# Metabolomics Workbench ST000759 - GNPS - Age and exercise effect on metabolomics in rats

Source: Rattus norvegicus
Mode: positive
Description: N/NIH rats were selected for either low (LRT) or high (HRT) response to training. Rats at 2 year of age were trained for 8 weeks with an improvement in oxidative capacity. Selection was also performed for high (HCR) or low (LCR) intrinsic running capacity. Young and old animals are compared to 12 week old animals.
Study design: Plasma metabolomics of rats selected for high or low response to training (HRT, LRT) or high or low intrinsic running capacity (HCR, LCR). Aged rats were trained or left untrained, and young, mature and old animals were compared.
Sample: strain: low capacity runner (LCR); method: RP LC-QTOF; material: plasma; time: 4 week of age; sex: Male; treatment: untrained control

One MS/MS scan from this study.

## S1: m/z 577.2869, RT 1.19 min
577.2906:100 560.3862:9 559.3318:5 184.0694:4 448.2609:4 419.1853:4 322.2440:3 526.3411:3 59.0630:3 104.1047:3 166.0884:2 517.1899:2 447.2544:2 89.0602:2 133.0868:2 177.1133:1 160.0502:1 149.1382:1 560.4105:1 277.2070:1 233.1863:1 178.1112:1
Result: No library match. No confident formula. By mass alone: 133.0868 C6H13O3+, 89.0602 C4H9O2+. Often a marker: 133.0868 (polyethylene glycol unit), 89.0602 (polyethylene glycol unit); isomers are possible.
